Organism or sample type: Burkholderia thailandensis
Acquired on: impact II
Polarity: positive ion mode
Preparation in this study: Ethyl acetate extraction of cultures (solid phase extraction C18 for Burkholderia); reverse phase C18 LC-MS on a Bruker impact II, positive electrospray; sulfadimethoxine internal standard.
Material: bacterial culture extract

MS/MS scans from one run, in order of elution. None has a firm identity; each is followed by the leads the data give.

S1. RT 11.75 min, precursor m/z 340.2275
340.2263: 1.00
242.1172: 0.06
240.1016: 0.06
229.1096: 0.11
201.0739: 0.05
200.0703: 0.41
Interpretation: Likely formula C22H29NO2 ([M+H]+, ion C22H30NO2+). Estimated probability 0.80.
Annotated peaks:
  340.2263 C22H30NO2+ precursor
  242.1172 C15H16NO2+ (C7H14 lost)
  240.1016 C15H14NO2+ (C7H16 lost)
  229.1096 C14H15NO2+•
  200.0703 C12H10NO2+ (C10H20 lost)

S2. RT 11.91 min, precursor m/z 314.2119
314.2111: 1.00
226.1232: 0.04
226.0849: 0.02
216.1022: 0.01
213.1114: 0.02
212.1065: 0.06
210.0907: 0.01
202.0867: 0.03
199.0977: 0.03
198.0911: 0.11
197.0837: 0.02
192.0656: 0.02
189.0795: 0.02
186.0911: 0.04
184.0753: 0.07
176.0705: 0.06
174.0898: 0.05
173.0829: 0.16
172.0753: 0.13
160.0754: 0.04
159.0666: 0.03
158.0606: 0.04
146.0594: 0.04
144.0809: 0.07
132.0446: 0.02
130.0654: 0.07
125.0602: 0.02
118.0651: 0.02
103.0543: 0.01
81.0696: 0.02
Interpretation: Formula candidates: C20H28NO2+, score 0.83. The first would be C20H27NO2 as [M+H]+. Under C20H28NO2+: fragments: 226.1232 C15H16NO+, 216.1022 C13H14NO2+, 212.1065 C14H14NO+, 202.0867 C12H12NO2+, 198.0911 C13H12NO+, 186.0911 C12H12NO+, 184.0753 C12H10NO+, 176.0705 C10H10NO2+, 172.0753 C11H10NO+, 160.0754 C10H10NO+, 158.0606 C10H8NO+, 146.0594 C9H8NO+, 144.0809 C10H10N+, 132.0446 C8H6NO+, 130.0654 C9H8N+, 125.0602 C7H9O2+, 118.0651 C8H8N+, 103.0543 C8H7+, 81.0696 C6H9+. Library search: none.

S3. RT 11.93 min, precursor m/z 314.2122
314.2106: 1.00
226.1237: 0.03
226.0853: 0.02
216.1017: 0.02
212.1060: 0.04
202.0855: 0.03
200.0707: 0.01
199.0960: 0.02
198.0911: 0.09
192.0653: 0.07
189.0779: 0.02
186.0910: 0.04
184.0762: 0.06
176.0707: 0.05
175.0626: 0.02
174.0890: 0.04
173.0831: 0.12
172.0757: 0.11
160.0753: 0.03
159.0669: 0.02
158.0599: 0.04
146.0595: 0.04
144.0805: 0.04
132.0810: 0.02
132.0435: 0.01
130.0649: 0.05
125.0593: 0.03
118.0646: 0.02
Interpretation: Formula candidates: C20H28NO2+, score 0.72. The first would be C20H27NO2 as [M+H]+. Under C20H28NO2+: main product ions: 226.1237 C15H16NO+, 216.1017 C13H14NO2+, 212.1060 C14H14NO+, 202.0855 C12H12NO2+, 200.0707 C12H10NO2+, 198.0911 C13H12NO+, 186.0910 C12H12NO+, 184.0762 C12H10NO+, 176.0707 C10H10NO2+, 172.0757 C11H10NO+, 160.0753 C10H10NO+, 158.0599 C10H8NO+, 146.0595 C9H8NO+, 144.0805 C10H10N+, 132.0810 C9H10N+, 132.0435 C8H6NO+, 130.0649 C9H8N+, 125.0593 C7H9O2+, 118.0646 C8H8N+. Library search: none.

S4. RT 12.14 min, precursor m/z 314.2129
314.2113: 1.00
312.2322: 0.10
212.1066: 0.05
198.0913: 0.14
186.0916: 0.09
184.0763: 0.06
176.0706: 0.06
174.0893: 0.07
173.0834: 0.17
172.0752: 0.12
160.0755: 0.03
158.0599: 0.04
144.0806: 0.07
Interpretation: Formula candidates: C20H28NO2+, score 0.80. The first would be C20H27NO2 as [M+H]+. Under C20H28NO2+: assigned ions: 212.1066 C14H14NO+, 198.0913 C13H12NO+, 186.0916 C12H12NO+, 184.0763 C12H10NO+, 176.0706 C10H10NO2+, 172.0752 C11H10NO+, 160.0755 C10H10NO+, 158.0599 C10H8NO+, 144.0806 C10H10N+. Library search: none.

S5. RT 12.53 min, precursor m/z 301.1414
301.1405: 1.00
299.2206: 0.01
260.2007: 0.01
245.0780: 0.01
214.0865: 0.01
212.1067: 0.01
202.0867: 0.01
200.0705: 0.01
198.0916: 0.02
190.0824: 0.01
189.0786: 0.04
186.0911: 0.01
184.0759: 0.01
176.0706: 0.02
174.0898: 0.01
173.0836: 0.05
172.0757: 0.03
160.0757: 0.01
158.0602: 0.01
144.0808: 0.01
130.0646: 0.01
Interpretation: Reads as calcium adduct ion (CaC10H26N2O4Na+). Estimated probability 0.57.

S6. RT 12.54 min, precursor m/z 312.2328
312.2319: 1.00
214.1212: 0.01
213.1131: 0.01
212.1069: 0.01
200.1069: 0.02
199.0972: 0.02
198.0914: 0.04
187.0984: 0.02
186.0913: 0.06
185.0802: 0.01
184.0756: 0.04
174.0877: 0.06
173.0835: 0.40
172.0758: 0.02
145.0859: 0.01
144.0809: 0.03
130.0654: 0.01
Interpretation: Tentatively CCCCCCCCC=CCc1[nH]c2ccccc2c(=O)c1C or a related isomer (C21H29NO, [M+H]+). Estimated probability 0.56.
Annotated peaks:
  312.2319 C21H30NO+ precursor
  200.1069 C13H14NO+ (C8H16 lost)
  198.0914 C13H12NO+ (C8H18 lost)
  186.0913 C12H12NO+ (C9H18 lost)
  184.0756 C12H10NO+ (C9H20 lost)
  173.0835 C11H11NO+•
  172.0758 C11H10NO+ (C10H20 lost)
  144.0809 C10H10N+ (C11H20O lost)
Ranked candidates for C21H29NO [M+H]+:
  CCCCCCCCC=CCc1[nH]c2ccccc2c(=O)c1C, p=56%
  CCCCCCCC=CCCc1cc(=O)c2ccccc2n1C (in silico), p=4%
  other, p=40%

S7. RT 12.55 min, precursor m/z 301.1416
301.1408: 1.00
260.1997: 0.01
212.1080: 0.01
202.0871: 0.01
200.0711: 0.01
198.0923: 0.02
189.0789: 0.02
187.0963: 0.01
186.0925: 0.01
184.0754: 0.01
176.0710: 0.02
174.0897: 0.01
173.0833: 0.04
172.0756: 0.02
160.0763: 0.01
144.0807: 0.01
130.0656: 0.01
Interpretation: Reads as calcium adduct ion (CaC10H26N2O4Na+). Estimated probability 0.57.

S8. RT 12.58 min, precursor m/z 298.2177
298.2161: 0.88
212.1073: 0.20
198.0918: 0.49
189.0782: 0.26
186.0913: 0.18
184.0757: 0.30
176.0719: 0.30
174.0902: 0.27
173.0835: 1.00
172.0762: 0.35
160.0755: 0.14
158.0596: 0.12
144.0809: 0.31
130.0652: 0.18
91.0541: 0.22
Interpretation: Formula candidates: C20H28NO+, score 0.89. The first would be C20H27NO as [M+H]+. Under C20H28NO+: assigned ions: 212.1073 C14H14NO+, 198.0918 C13H12NO+, 186.0913 C12H12NO+, 184.0757 C12H10NO+, 174.0902 C11H12NO+, 172.0762 C11H10NO+, 160.0755 C10H10NO+, 158.0596 C10H8NO+, 144.0809 C10H10N+, 130.0652 C9H8N+, 91.0541 C7H7+. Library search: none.

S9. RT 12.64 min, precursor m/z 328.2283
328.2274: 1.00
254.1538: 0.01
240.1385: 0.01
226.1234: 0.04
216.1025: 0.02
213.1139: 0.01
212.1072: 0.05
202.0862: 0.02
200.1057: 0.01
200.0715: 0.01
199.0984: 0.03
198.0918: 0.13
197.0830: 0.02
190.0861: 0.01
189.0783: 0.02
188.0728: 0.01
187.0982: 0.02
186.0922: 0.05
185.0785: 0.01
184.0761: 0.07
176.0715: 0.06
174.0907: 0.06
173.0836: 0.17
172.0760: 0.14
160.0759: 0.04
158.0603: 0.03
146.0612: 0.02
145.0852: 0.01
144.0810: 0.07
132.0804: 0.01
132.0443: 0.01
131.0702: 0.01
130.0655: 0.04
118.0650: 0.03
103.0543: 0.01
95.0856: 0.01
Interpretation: Formula candidates: C21H30NO2+, score 0.83. The first would be C21H29NO2 as [M+H]+. Under C21H30NO2+: main product ions: 254.1538 C17H20NO+, 240.1385 C16H18NO+, 226.1234 C15H16NO+, 216.1025 C13H14NO2+, 212.1072 C14H14NO+, 202.0862 C12H12NO2+, 200.1057 C13H14NO+, 200.0715 C12H10NO2+, 198.0918 C13H12NO+, 190.0861 C11H12NO2+, 186.0922 C12H12NO+, 184.0761 C12H10NO+, 176.0715 C10H10NO2+, 174.0907 C11H12NO+, 172.0760 C11H10NO+, 160.0759 C10H10NO+, 158.0603 C10H8NO+, 146.0612 C9H8NO+, 144.0810 C10H10N+, 132.0804 C9H10N+, 132.0443 C8H6NO+, 130.0655 C9H8N+, 118.0650 C8H8N+, 103.0543 C8H7+, 95.0856 C7H11+. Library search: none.

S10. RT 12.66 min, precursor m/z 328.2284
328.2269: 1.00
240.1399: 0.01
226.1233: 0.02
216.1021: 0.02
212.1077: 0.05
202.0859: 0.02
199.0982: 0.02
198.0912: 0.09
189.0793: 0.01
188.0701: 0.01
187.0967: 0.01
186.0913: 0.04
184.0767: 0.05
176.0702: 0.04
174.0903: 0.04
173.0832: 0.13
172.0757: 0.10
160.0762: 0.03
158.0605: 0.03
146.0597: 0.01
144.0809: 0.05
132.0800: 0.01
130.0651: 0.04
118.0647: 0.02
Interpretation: Formula candidates: C21H30NO2+, score 0.83. The first would be C21H29NO2 as [M+H]+. Under C21H30NO2+: main product ions: 240.1399 C16H18NO+, 226.1233 C15H16NO+, 216.1021 C13H14NO2+, 212.1077 C14H14NO+, 202.0859 C12H12NO2+, 198.0912 C13H12NO+, 188.0701 C11H10NO2+, 186.0913 C12H12NO+, 184.0767 C12H10NO+, 176.0702 C10H10NO2+, 174.0903 C11H12NO+, 172.0757 C11H10NO+, 160.0762 C10H10NO+, 158.0605 C10H8NO+, 146.0597 C9H8NO+, 144.0809 C10H10N+, 132.0800 C9H10N+, 130.0651 C9H8N+, 118.0647 C8H8N+. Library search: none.

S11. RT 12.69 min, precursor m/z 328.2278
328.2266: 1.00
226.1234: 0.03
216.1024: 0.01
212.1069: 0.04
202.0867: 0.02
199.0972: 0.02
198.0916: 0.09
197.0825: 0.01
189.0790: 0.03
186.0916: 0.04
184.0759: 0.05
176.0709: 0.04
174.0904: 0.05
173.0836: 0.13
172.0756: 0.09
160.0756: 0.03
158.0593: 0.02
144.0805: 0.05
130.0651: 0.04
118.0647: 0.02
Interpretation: Formula candidates: C21H30NO2+, score 0.85. The first would be C21H29NO2 as [M+H]+. Under C21H30NO2+: main product ions: 226.1234 C15H16NO+, 216.1024 C13H14NO2+, 212.1069 C14H14NO+, 202.0867 C12H12NO2+, 198.0916 C13H12NO+, 186.0916 C12H12NO+, 184.0759 C12H10NO+, 176.0709 C10H10NO2+, 174.0904 C11H12NO+, 172.0756 C11H10NO+, 160.0756 C10H10NO+, 158.0593 C10H8NO+, 144.0805 C10H10N+, 130.0651 C9H8N+, 118.0647 C8H8N+. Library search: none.

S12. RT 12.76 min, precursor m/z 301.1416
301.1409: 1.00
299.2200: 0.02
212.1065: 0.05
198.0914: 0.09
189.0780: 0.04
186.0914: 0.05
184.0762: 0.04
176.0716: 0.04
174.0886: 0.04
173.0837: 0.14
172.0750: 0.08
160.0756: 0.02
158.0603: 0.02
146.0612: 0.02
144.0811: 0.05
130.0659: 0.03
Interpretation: Reads as calcium adduct ion (CaC10H26N2O4Na+). Estimated probability 0.57.

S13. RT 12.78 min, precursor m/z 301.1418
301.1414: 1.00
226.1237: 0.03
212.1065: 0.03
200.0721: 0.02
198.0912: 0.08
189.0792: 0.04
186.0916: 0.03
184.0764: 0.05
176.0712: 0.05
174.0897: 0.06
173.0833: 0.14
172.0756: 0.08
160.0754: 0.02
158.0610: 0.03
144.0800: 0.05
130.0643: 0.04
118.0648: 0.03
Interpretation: Reads as calcium adduct ion (CaC10H26N2O4Na+). Estimated probability 0.57.

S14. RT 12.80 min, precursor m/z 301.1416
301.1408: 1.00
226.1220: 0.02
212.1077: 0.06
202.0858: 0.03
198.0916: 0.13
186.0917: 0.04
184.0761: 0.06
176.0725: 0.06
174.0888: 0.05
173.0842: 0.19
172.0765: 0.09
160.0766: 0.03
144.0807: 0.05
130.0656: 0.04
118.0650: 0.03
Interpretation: Reads as calcium adduct ion (CaC10H26N2O4Na+). Estimated probability 0.57.

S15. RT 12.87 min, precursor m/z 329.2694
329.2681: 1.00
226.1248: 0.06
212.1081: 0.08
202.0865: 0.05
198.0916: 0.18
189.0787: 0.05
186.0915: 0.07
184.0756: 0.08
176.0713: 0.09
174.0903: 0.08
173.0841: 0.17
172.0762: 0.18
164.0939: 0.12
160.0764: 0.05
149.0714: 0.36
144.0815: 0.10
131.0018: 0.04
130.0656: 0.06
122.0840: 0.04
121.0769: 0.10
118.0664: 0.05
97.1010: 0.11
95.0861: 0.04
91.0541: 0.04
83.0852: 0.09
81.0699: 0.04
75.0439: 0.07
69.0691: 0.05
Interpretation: Best ion formula, uncertain: C19H37O4+. This scan alone may not settle the call.

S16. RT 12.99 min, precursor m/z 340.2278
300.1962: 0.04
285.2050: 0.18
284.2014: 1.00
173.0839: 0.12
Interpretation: Likely formula C22H29NO2 ([M+H]+, ion C22H30NO2+). Class: Quinolines and derivatives. Estimated probability 0.70.
Annotated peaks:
  300.1962 C19H26NO2+ (C3H4 lost)
  284.2014 C19H26NO+ (C3H4O lost)
  173.0839 C11H11NO+•
Ranked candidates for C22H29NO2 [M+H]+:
  [3-methyl-2-[(E)-non-2-enyl]quinolin-4-yl] propanoate, CCCCCCC=CCc1nc2ccccc2c(OC(=O)CC)c1C, p=12%
  C#CCOCCCCCCCCCc1cc(=O)c2ccccc2n1C (in silico), p=4%
  other, p=84%
